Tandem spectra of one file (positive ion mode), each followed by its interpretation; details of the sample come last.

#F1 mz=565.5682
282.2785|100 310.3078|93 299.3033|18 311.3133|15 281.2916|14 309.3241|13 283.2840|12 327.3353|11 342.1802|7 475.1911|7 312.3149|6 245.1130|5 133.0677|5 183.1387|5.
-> Tentatively N-[2-(hexadecanoylamino)ethyl]octadecanamide, CCCCCCCCCCCCCCCCCC(=O)NCCNC(=O)CCCCCCCCCCCCCCC or a related isomer (C36H72N2O2, [M+H]+). Likely class: Fatty Acyls. tR 8.9 min.
Chance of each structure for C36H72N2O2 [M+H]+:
- N-[2-(hexadecanoylamino)ethyl]octadecanamide, CCCCCCCCCCCCCCCCCC(=O)NCCNC(=O)CCCCCCCCCCCCCCC, p=0.45
- none of these, p=0.55
Peak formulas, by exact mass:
- 327.3353 C20H43N2O+
- 310.3078 C20H40NO+
- 309.3241 C20H41N2+
- 299.3033 C18H39N2O+
- 282.2785 C18H36NO+

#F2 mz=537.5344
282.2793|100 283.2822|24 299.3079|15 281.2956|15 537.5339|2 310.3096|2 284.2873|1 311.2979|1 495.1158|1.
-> Tentative composition C34H69N2O2+. This scan alone may not settle the call. tR 10.4 min.

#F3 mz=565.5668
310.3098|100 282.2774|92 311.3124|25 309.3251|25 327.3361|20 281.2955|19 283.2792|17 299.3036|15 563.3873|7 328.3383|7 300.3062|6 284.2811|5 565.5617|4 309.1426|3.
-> [M+H]+ of C36H72N2O2; probably N-[2-(hexadecanoylamino)ethyl]octadecanamide, CCCCCCCCCCCCCCCCCC(=O)NCCNC(=O)CCCCCCCCCCCCCCC or a near isomer. tR 9.4 min.
Chance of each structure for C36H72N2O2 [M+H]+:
- N-[2-(hexadecanoylamino)ethyl]octadecanamide, CCCCCCCCCCCCCCCCCC(=O)NCCNC(=O)CCCCCCCCCCCCCCC, p=0.72
- none of these, p=0.28
Peak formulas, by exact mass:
- 565.5617 C36H73N2O2+ (precursor)
- 327.3361 C20H43N2O+
- 310.3098 C20H40NO+
- 309.3251 C20H41N2+
- 299.3036 C18H39N2O+
- 282.2774 C18H36NO+

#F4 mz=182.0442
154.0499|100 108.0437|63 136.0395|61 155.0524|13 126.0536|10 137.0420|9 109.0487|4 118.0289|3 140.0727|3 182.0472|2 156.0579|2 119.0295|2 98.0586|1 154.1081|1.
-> Tentative composition C8H8NO4+. The call may need more than this one scan. tR 9.5 min.
Peak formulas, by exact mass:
- 154.0499 C7H8NO3+ loss of CO
- 136.0395 C7H6NO2+ loss of CH2O2
- 126.0536 C6H8NO2+ loss of C2O2
- 108.0437 C6H6NO+ loss of C2H2O3

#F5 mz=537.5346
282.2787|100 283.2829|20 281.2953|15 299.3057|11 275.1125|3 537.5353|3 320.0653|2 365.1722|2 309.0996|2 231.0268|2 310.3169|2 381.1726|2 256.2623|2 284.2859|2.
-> Tentatively N-[2-(hexadecanoylamino)ethyl]hexadecanamide, CCCCCCCCCCCCCCCC(=O)NCCNC(=O)CCCCCCCCCCCCCCC or a related isomer (C34H68N2O2, [M+H]+). Likely class: Fatty Acyls. This scan alone may not settle the call. tR 11.2 min.
Chance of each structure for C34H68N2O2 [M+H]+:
- N-[2-(hexadecanoylamino)ethyl]hexadecanamide, CCCCCCCCCCCCCCCC(=O)NCCNC(=O)CCCCCCCCCCCCCCC, p=0.61
- 2-hexyl-N-[2-(2-hexyldecanoylamino)ethyl]decanamide, CCCCCCCCC(CCCCCC)C(=O)NCCNC(=O)C(CCCCCC)CCCCCCCC, p=0.03
- none of these, p=0.36
Peak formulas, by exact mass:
- 537.5353 C34H69N2O2+ (precursor)
- 299.3057 C18H39N2O+
- 282.2787 C18H36NO+

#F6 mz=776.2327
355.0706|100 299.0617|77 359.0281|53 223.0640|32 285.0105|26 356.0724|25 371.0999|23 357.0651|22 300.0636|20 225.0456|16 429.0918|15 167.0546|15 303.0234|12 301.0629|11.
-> Reads as siloxane background ion. tR 11.1 min.

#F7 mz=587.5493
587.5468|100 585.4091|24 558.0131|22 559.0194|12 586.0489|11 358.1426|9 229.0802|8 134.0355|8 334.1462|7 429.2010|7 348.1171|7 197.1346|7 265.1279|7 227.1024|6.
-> Tentative composition C36H72N2NaO2+. This ion alone may not settle the call. tR 9.2 min.

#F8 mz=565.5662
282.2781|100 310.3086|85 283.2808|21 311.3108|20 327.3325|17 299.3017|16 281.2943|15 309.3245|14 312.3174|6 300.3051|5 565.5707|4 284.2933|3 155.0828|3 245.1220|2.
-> Tentative composition C36H73N2O2+. The call may need more than this one scan. tR 9.5 min.
Chance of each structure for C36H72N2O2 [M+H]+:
- N-[2-(hexadecanoylamino)ethyl]octadecanamide, CCCCCCCCCCCCCCCCCC(=O)NCCNC(=O)CCCCCCCCCCCCCCC, p=0.11
- CCCCCCCCCCCCCCCC(=O)NCCN(CC)C(=O)CCCCCCCCCCCCCCC (in silico), p=0.05
- none of these, p=0.84
Peak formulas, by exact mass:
- 565.5707 C36H73N2O2+ (precursor)
- 310.3086 C20H40NO+
- 309.3245 C20H41N2+
- 282.2781 C18H36NO+
- 281.2943 C18H37N2+

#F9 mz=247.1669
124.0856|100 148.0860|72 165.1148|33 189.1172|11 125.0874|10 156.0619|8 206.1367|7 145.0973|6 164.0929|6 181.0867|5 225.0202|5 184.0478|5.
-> Tentative composition C12H19N6+. This ion alone may not settle the call. tR 8.8 min.
Peak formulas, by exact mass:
- 164.0929 C7H10N5+ loss of C5H9N
- 148.0860 C8H10N3+ loss of C4H9N3
- 124.0856 C6H10N3+

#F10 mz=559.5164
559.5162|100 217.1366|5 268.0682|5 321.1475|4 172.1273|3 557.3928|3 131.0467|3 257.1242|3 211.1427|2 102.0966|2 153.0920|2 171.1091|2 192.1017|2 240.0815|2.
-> The ion is C34H68N2NaO2+. This ion alone may not settle the call. tR 10.4 min.

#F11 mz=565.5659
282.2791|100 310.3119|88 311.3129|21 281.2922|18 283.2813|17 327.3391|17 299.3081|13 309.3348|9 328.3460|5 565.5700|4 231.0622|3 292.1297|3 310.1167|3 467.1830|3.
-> The ion is C36H73N2O2+. This scan alone may not settle the call. tR 9.5 min.

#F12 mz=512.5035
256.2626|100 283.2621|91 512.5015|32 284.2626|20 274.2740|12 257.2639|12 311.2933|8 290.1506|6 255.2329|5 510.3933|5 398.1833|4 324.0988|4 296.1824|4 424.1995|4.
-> The ion is C32H66NO3+. This scan alone may not settle the call. tR 9.2 min.
Chance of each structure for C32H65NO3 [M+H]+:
- 2-[dodecyl(2-hydroxyethyl)amino]ethyl hexadecanoate, CCCCCCCCCCCCCCCC(=O)OCCN(CCO)CCCCCCCCCCCC, p=0.10
- none of these, p=0.90
Peak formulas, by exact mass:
- 512.5015 C32H66NO3+ (precursor)
- 311.2933 C20H39O2+
- 283.2621 C18H35O2+
- 274.2740 C16H36NO2+
- 256.2626 C16H34NO+

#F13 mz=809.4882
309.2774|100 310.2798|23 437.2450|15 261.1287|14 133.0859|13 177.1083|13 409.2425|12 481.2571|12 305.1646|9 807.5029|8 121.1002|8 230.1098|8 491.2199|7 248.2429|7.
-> Low-mass fragments fit 133.0859 C6H13O3+, 121.1002 C9H13+. tR 9.5 min.

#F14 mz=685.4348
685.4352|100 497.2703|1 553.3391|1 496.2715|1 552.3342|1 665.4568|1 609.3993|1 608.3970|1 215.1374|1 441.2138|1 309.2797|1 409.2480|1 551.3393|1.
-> Tentative composition C42H63NaO4P+. This ion alone may not settle the call. tR 9.8 min.
Peak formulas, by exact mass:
- 685.4352 C42H63NaO4P+ (precursor)
- 609.3993 C36H59NaO4P+ loss of C6H4
- 608.3970 C38H57O4P+•
- 496.2715 C30H41O4P+•
- 441.2138 C24H35NaO4P+

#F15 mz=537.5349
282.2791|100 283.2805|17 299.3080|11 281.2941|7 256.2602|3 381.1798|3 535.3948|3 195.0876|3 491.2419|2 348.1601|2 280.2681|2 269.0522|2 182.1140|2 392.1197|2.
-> Tentatively N-[2-(hexadecanoylamino)ethyl]hexadecanamide, CCCCCCCCCCCCCCCC(=O)NCCNC(=O)CCCCCCCCCCCCCCC or a related isomer (C34H68N2O2, [M+H]+). Likely class: Fatty Acyls. This scan alone may not settle the call. tR 11.3 min.
Chance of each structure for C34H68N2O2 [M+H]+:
- N-[2-(hexadecanoylamino)ethyl]hexadecanamide, CCCCCCCCCCCCCCCC(=O)NCCNC(=O)CCCCCCCCCCCCCCC, p=0.61
- 2-hexyl-N-[2-(2-hexyldecanoylamino)ethyl]decanamide, CCCCCCCCC(CCCCCC)C(=O)NCCNC(=O)C(CCCCCC)CCCCCCCC, p=0.03
- none of these, p=0.36
Peak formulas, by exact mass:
- 282.2791 C18H36NO+
- 281.2941 C18H37N2+

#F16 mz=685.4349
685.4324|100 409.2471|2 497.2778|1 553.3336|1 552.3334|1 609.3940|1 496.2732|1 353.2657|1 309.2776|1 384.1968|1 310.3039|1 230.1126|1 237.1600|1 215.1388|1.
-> Tentative composition C42H63NaO4P+. This ion alone may not settle the call. tR 9.8 min.

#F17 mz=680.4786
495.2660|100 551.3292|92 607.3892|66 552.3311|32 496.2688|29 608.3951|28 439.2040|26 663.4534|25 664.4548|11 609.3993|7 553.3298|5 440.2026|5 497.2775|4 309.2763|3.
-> Tentative composition C42H67NO4P+. tR 9.8 min.

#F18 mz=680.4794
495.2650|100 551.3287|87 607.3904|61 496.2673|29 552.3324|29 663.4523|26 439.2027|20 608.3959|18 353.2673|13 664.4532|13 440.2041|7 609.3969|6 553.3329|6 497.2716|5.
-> Likely Tris(2,4-di-tert-butylphenyl)phosphate, CC(C)(C)c1ccc(OP(=O)(Oc2ccc(C(C)(C)C)cc2C(C)(C)C)Oc2ccc(C(C)(C)C)cc2C(C)(C)C)c(C(C)(C)C)c1 (C42H63O4P, [M+NH4]+). Likely class: Organic phosphoric acids and derivatives. tR 9.9 min.
Chance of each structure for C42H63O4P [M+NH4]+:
- Tris(2,4-di-tert-butylphenyl)phosphate, CC(C)(C)c1ccc(OP(=O)(Oc2ccc(C(C)(C)C)cc2C(C)(C)C)Oc2ccc(C(C)(C)C)cc2C(C)(C)C)c(C(C)(C)C)c1, p=0.80
- none of these, p=0.20
Peak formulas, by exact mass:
- 663.4523 C42H64O4P+ loss of NH3
- 607.3904 C38H56O4P+ loss of C4H11N
- 495.2650 C30H40O4P+
- 439.2027 C26H32O4P+

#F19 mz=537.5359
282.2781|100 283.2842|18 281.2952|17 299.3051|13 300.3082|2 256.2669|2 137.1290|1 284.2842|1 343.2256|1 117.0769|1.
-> Tentatively N-[2-(hexadecanoylamino)ethyl]hexadecanamide, CCCCCCCCCCCCCCCC(=O)NCCNC(=O)CCCCCCCCCCCCCCC or a related isomer (C34H68N2O2, [M+H]+). tR 10.4 min.
Chance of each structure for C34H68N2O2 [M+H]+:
- N-[2-(hexadecanoylamino)ethyl]hexadecanamide, CCCCCCCCCCCCCCCC(=O)NCCNC(=O)CCCCCCCCCCCCCCC, p=0.68
- none of these, p=0.32
Peak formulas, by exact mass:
- 299.3051 C18H39N2O+
- 282.2781 C18H36NO+

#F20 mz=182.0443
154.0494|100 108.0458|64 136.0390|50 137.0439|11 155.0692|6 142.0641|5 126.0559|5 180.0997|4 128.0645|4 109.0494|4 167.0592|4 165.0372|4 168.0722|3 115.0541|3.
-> Tentative composition C8H8NO4+. The call may need more than this one scan. tR 10.6 min.
Peak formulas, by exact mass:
- 154.0494 C7H8NO3+ loss of CO
- 136.0390 C7H6NO2+ loss of CH2O2

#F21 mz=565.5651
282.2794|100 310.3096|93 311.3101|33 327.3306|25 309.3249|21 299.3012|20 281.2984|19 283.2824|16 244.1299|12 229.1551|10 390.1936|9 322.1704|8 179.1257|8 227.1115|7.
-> The ion is C36H73N2O2+. This scan alone may not settle the call. tR 8.9 min.

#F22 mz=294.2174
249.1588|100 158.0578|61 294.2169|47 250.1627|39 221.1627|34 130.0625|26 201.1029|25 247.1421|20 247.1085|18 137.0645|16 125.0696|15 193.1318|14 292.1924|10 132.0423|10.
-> Tentative composition C16H28N3O2+. This scan alone may not settle the call. tR 10.5 min.

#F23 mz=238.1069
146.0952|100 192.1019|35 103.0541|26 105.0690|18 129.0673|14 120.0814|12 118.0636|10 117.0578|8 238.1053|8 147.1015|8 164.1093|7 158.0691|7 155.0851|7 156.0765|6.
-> C12H16NO4+; most likely C12H15NO4 as [M+H]+. No structure assigned. Likely class: Carboxylic acids and derivatives. This scan alone may not settle the call. tR 8.8 min.
Chance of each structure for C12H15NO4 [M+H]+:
- 1-carboxyethylphenylalanine, CC(NC(Cc1ccccc1)C(=O)O)C(=O)O, p=0.27
- none of these, p=0.73
Peak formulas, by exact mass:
- 238.1053 C12H16NO4+ (precursor)
- 192.1019 C11H14NO2+ loss of CH2O2
- 146.0952 C10H12N+ loss of C2H4O4
- 105.0690 C8H9+
- 103.0541 C8H7+

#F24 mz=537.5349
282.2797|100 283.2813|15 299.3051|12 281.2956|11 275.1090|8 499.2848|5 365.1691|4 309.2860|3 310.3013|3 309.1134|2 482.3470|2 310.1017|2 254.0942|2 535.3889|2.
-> Tentative composition C34H69N2O2+. This scan alone may not settle the call. tR 11.1 min.

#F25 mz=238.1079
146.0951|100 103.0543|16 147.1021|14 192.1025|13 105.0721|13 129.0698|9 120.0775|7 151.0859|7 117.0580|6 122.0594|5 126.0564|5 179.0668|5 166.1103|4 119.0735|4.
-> C12H16NO4+; most likely C12H15NO4 as [M+H]+. No structure assigned. Likely class: Carboxylic acids and derivatives. This scan alone may not settle the call. tR 9.1 min.
Chance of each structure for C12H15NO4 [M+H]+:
- 1-carboxyethylphenylalanine, CC(NC(Cc1ccccc1)C(=O)O)C(=O)O, p=0.27
- none of these, p=0.73
Peak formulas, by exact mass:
- 146.0951 C10H12N+ loss of C2H4O4
- 129.0698 C10H9+
- 122.0594 C7H8NO+
- 103.0543 C8H7+

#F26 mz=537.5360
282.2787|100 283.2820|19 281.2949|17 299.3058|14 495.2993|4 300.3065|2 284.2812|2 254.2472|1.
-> Tentatively N-[2-(hexadecanoylamino)ethyl]hexadecanamide, CCCCCCCCCCCCCCCC(=O)NCCNC(=O)CCCCCCCCCCCCCCC or a related isomer (C34H68N2O2, [M+H]+). Likely class: Fatty Acyls. tR 10.6 min.
Chance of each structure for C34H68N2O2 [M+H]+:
- N-[2-(hexadecanoylamino)ethyl]hexadecanamide, CCCCCCCCCCCCCCCC(=O)NCCNC(=O)CCCCCCCCCCCCCCC, p=0.68
- none of these, p=0.32
Peak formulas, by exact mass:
- 282.2787 C18H36NO+
- 281.2949 C18H37N2+

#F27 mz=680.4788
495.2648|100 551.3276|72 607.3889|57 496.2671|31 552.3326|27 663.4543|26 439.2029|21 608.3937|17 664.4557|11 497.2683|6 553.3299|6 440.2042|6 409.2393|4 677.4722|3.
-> Likely Tris(2,4-di-tert-butylphenyl)phosphate, CC(C)(C)c1ccc(OP(=O)(Oc2ccc(C(C)(C)C)cc2C(C)(C)C)Oc2ccc(C(C)(C)C)cc2C(C)(C)C)c(C(C)(C)C)c1 (C42H63O4P, [M+NH4]+). Likely class: Organic phosphoric acids and derivatives. tR 9.8 min.
Chance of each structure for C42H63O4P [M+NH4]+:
- Tris(2,4-di-tert-butylphenyl)phosphate, CC(C)(C)c1ccc(OP(=O)(Oc2ccc(C(C)(C)C)cc2C(C)(C)C)Oc2ccc(C(C)(C)C)cc2C(C)(C)C)c(C(C)(C)C)c1, p=0.80
- none of these, p=0.20
Peak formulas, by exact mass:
- 607.3889 C38H56O4P+ loss of C4H11N
- 551.3276 C34H48O4P+
- 495.2648 C30H40O4P+
- 439.2029 C26H32O4P+

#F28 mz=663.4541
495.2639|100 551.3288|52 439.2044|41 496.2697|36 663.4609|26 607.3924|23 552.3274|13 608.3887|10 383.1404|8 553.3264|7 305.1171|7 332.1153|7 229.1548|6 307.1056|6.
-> Likely Tris(2,4-di-tert-butylphenyl)phosphate, CC(C)(C)c1ccc(OP(=O)(Oc2ccc(C(C)(C)C)cc2C(C)(C)C)Oc2ccc(C(C)(C)C)cc2C(C)(C)C)c(C(C)(C)C)c1 (C42H63O4P, [M+H]+). tR 9.7 min.

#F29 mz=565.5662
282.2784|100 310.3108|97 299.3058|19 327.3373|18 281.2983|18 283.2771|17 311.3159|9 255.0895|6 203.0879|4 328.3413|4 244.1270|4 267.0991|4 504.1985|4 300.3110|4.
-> The ion is C36H73N2O2+. This scan alone may not settle the call. tR 10.0 min.

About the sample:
MS platform: maXis
Time: day 10
Extract: methanol-water (4:1)
Medium: BHI broth, anaerobic
Run type: medium control
Dataset: C.acnes and S.aureus BHI coculture
MassIVE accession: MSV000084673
